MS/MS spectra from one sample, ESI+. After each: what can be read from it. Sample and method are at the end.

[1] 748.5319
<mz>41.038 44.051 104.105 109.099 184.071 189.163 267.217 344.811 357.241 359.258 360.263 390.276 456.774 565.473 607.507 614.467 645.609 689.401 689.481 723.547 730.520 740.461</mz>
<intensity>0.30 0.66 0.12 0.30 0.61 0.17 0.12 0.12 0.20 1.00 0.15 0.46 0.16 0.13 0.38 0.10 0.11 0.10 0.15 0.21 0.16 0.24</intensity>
Mass differences fit H2O to 730.520. Small ions: 41.038 C3H5+.

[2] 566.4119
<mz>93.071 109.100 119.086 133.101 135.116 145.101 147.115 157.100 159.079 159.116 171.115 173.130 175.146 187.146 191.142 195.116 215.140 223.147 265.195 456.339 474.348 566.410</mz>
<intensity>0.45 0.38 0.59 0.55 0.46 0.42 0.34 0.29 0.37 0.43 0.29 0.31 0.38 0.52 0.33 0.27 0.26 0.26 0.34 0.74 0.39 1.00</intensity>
Small ions: 145.101 C11H13+, 133.101 C10H13+.

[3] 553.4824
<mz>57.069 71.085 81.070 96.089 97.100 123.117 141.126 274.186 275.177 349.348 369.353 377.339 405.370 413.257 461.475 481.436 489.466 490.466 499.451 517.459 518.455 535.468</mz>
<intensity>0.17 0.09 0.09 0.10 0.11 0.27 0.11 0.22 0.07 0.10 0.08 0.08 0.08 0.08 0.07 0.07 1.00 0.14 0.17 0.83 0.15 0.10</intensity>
<ann>"C4H9+" "C5H11+" "C6H9+" "" "C7H13+" "C9H15+" "" "" "" "" "" "" "" "" "" "" "C33H61O2+" "" "C34H59O2+" "" "" ""</ann>
Ion formula probably C34H65O5+. (p = 0.90).

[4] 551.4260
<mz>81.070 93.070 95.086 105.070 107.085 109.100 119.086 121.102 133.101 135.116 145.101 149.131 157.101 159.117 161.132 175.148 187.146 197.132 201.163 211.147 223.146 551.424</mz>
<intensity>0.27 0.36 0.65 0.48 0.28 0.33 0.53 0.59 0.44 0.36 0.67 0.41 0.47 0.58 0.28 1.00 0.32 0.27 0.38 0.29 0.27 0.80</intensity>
Small ions: 159.117 C12H15+, 157.101 C12H13+, 145.101 C11H13+, 133.101 C10H13+, 119.086 C9H11+, 107.085 C8H11+, 105.070 C8H9+, 95.086 C7H11+, 93.070 C7H9+.

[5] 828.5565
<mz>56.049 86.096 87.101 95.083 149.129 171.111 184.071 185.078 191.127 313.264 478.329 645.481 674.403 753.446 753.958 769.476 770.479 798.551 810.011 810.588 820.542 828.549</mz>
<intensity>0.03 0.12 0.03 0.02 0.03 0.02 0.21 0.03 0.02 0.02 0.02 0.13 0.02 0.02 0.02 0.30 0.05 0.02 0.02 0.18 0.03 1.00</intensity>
Small ions: 86.096 C5H12N+, 56.049 C3H6N+.

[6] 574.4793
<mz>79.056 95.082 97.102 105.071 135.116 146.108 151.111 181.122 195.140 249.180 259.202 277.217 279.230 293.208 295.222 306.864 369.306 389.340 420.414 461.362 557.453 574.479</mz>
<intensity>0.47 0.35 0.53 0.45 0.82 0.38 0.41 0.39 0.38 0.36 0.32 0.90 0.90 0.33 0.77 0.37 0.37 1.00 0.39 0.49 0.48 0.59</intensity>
Mass differences fit NH3 to 557.453. Small ions: 151.111 C10H15O+. Candidate ion formulas, none certain: C31H64N3O6+ (37% of fragment height).

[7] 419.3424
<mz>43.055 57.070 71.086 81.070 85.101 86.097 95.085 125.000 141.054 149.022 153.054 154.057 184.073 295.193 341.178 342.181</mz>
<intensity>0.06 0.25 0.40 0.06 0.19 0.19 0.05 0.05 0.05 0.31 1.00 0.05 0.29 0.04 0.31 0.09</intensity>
Small ions: 153.054 C8H9O3+, 141.054 C7H9O3+, 95.085 C7H11+, 85.101 C6H13+, 81.070 C6H9+.

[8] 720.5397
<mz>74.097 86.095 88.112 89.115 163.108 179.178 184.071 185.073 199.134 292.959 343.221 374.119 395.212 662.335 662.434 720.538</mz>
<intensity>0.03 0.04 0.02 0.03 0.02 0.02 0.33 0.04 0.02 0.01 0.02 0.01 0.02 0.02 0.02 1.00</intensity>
Small ions: 163.108 C6H15N2O3+, 88.112 C5H14N+, 74.097 C4H12N+.

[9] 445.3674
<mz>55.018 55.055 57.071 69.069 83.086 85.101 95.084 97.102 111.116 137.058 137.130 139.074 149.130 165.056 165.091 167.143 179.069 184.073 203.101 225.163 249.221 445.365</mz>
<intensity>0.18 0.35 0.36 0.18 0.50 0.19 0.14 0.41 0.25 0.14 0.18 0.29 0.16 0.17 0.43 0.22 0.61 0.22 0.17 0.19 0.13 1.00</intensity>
Small ions: 167.143 C11H19O+, 165.091 C10H13O2+, 85.101 C6H13+, 55.018 C3H3O+.

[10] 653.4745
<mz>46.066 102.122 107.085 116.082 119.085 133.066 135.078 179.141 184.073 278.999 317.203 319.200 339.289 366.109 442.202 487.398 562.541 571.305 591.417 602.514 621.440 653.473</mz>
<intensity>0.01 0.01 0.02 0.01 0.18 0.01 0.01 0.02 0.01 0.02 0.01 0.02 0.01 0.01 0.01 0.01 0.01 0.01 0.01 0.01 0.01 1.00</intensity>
<ann>"" "" "C8H11+" "" "C9H11+" "" "C7H12NaO+" "C10H20NaO+" "" "" "" "" "C21H39O3+" "" "" "C28H55O6+" "" "" "" "" "" "precursor"</ann>
Ion formula probably C39H66NaO6+. (p = 0.58).

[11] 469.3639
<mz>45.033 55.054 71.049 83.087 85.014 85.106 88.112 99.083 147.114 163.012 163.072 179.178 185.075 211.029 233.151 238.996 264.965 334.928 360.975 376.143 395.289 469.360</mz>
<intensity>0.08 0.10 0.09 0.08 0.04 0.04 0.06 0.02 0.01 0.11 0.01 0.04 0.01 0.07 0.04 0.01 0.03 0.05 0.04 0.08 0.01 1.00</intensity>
Small ions: 88.112 C5H14N+, 71.049 C4H7O+, 55.054 C4H7+, 45.033 C2H5O+.

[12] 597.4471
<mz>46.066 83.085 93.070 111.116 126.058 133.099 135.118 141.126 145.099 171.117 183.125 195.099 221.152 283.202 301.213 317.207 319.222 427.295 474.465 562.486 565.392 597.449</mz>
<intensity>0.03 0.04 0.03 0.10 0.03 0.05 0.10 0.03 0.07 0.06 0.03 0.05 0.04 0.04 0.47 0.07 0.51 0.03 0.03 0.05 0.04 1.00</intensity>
Small ions: 171.117 C13H15+, 111.116 C8H15+, 93.070 C7H9+, 83.085 C6H11+.

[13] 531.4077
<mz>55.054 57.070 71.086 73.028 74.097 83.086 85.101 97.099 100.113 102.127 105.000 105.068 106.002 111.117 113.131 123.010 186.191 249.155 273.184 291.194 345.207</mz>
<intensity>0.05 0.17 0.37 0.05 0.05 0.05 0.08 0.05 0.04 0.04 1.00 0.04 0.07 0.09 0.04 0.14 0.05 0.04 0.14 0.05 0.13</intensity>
<ann>"C4H7+" "C4H9+" "C5H11+" "C3H5O2+" "" "C6H11+" "C6H13+" "" "" "" "C3H5O2S+" "" "" "C8H15+" "C8H17+" "C3H7O3S+" "" "" "C18H25O2+" "C18H27O3+" ""</ann>
[M+H]+ of C30H58O5S; probably CCCCCCCCCCCCOC(=O)CCSCCC(=O)OCCCCCCC(O)CCCCC or a near isomer. Class: Carboxylic acids and derivatives. (p = 0.82).
Structure candidates for C30H58O5S [M+H]+, most likely first: Didodecyl 3,3'-sulphinylbispropionate, CCCCCCCCCCCCOC(=O)CC[S+]([O-])CCC(=O)OCCCCCCCCCCCC (0.30) | CCCCCCCCCCCCOC(=O)CCSCCC(=O)OCCCCCCC(O)CCCCC (0.05) | CCCCCCCCCCCCOC(=O)CCSCC(O)C(=O)OCCCCCCCCCCCC (0.04) | CC(C)CCCCCCCCCOC(=O)CC[S+]([O-])CCC(=O)OCCCCCCCCCC(C)C (in silico) (0.03) | CCCCCCCCCCCCOC(=O)CCSCCC(=O)OCCCCCCCCCCCCO (in silico) (0.03) | something else (0.55)

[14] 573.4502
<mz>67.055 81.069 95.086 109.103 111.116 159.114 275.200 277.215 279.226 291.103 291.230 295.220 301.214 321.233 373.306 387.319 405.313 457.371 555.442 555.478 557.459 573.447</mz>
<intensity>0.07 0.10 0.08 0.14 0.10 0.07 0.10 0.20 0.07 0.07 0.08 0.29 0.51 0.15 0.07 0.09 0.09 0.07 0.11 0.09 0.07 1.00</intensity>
Ion formula probably C36H61O5+. The call may need more than this one scan.

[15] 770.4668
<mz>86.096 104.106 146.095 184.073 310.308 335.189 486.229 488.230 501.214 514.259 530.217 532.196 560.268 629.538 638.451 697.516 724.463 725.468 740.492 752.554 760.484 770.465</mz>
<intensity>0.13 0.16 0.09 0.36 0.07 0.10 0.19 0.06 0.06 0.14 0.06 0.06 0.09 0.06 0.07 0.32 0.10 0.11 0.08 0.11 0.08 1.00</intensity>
Small ions: 104.106 C5H14NO+, 86.096 C5H12N+.

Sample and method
Organism: Homo sapiens
Instrument: 6545 Q-TOF LC/MS
Title: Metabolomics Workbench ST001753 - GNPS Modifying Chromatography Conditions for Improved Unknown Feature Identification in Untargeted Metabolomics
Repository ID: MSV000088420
